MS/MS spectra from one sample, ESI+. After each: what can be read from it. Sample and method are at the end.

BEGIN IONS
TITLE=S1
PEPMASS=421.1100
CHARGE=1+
89.1073 8
127.0388 20 C6H7O3+
212.9103 3
260.2660 3
409.6790 3
421.1098 100 C15H26KO11+ precursor
END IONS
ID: Ion C15H26KO11+, likely [M+K]+ of C15H26O11; structure open. This ion alone may not settle the call. (p = 0.88). Retention 0.6 min.

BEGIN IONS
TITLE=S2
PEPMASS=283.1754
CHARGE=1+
89.0596 100 C4H9O2+ (piece *CCOCCO)
99.0499 2
107.0705 3
133.0857 48 C6H13O3+ (piece *CCOCCOCCO)
177.1121 4
283.1752 11 C12H27O7+ precursor
END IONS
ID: Likely Hexaethylene glycol, OCCOCCOCCOCCOCCOCCO (C12H26O7, [M+H]+). Likely class: Organooxygen compounds. (p = 0.83). Retention 1.5 min.
Structure candidates for C12H26O7 [M+H]+, most likely first: Hexaethylene glycol, OCCOCCOCCOCCOCCOCCO 0.83 | something else 0.17

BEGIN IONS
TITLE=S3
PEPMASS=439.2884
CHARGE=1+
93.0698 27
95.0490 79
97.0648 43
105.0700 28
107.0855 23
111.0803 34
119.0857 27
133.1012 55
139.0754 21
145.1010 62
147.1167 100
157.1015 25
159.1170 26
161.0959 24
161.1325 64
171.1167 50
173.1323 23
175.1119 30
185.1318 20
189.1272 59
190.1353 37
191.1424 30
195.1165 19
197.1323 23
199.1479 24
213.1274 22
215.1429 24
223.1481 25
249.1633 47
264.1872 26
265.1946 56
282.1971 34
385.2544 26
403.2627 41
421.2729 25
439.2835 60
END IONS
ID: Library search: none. No confident formula. By mass alone: 173.1323 C13H17+, 171.1167 C13H15+, 161.1325 C12H17+, 159.1170 C12H15+, 157.1015 C12H13+, 147.1167 C11H15+, 145.1010 C11H13+, 133.1012 C10H13+, 119.0857 C9H11+, 111.0803 C7H11O+, 107.0855 C8H11+, 105.0700 C8H9+, 97.0648 C6H9O+, 95.0490 C6H7O+, 93.0698 C7H9+. Retention 3.7 min.

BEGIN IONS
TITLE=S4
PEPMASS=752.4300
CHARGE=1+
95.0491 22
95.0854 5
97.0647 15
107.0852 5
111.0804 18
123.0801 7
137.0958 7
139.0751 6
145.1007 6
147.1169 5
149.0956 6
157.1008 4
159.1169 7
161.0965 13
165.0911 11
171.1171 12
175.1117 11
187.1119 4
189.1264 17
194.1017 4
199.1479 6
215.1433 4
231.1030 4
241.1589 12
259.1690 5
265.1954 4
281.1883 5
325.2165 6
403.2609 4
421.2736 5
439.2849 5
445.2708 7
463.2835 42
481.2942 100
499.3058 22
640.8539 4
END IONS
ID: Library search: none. No confident formula. By mass alone: 171.1171 C13H15+, 159.1169 C12H15+, 145.1007 C11H13+, 137.0958 C9H13O+, 123.0801 C8H11O+, 111.0804 C7H11O+, 107.0852 C8H11+, 97.0647 C6H9O+, 95.0854 C7H11+, 95.0491 C6H7O+. Retention 3.7 min.

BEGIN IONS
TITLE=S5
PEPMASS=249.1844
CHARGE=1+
84.1015 3
133.0645 22 C9H9O+ (loss of C7H16O)
137.0598 6 C8H9O2+ (loss of C8H16)
185.0019 3
193.1220 66 C12H17O2+ (loss of C4H8)
249.1848 100 C16H25O2+ precursor
END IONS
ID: Tentatively 3',5'-Bis(tert-butyl)-4'-hydroxyacetophenone, CC(=O)c1cc(C(C)(C)C)c(O)c(C(C)(C)C)c1 (C16H24O2, [M+H]+). (p = 0.59). Retention 5.2 min.
Structure candidates for C16H24O2 [M+H]+, most likely first: 3',5'-Bis(tert-butyl)-4'-hydroxyacetophenone, CC(=O)c1cc(C(C)(C)C)c(O)c(C(C)(C)C)c1 0.59 | 2,5-bis(3-methylbutyl)cyclohexa-2,5-diene-1,4-dione, CC(C)CCC1=CC(=O)C(CCC(C)C)=CC1=O 0.05 | 1-(3,5-dibutyl-4-hydroxyphenyl)ethanone, CCCCc1cc(C(C)=O)cc(CCCC)c1O 0.03 | something else 0.33

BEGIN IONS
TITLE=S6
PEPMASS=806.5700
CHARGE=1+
86.0963 26 C5H12N+
95.0852 4
124.9998 5
146.9815 45 C2H5NaO4P+
184.0732 100
304.2625 6 C20H34NO+
427.1543 3
623.4985 22
747.4916 6 C41H73NaO8P+ (loss of C3H9N)
806.5617 10 C44H82NNaO8P+ precursor
END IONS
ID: Tentative composition C44H82NNaO8P+. Likely class: Glycerophospholipids. (p = 0.60). Retention 5.3 min.

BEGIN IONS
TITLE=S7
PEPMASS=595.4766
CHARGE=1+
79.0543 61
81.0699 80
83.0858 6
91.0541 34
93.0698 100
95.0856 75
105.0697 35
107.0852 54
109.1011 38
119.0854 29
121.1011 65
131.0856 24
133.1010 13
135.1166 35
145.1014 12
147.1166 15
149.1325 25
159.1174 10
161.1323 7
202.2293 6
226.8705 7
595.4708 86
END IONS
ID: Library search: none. Formula candidates: C32H67O9+ (95% of fragment height). By mass alone: 161.1323 C12H17+, 159.1174 C12H15+, 149.1325 C11H17+, 147.1166 C11H15+, 145.1014 C11H13+, 135.1166 C10H15+, 133.1010 C10H13+, 131.0856 C10H11+, 121.1011 C9H13+, 119.0854 C9H11+, 109.1011 C8H13+, 107.0852 C8H11+, 105.0697 C8H9+, 95.0856 C7H11+, 93.0698 C7H9+, 91.0541 C7H7+, 83.0858 C6H11+, 81.0699 C6H9+, 79.0543 C6H7+. Retention 5.3 min.

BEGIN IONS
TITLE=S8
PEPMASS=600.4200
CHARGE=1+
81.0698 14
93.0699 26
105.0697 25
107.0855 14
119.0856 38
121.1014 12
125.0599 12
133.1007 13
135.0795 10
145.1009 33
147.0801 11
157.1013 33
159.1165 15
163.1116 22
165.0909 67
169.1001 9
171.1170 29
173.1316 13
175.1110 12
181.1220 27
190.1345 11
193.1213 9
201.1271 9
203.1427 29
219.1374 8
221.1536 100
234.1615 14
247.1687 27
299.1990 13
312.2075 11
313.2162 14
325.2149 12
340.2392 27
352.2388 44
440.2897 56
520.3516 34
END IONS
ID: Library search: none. No confident formula. By mass alone: 173.1316 C13H17+, 171.1170 C13H15+, 163.1116 C11H15O+, 159.1165 C12H15+, 157.1013 C12H13+, 145.1009 C11H13+, 133.1007 C10H13+, 125.0599 C7H9O2+, 121.1014 C9H13+, 119.0856 C9H11+, 107.0855 C8H11+, 105.0697 C8H9+, 93.0699 C7H9+, 81.0698 C6H9+. Retention 5.8 min.

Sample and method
Sample origin: Cucumis melo
Acquired on: Q Exactive
Treatment: Bacillus subtilis pks mutant
Root section: extremo
Material: radicle section (root)
Time: 5 days after seed treatment
Extract: methanol
Data set: Roots metabolome analysis bacteria
Repository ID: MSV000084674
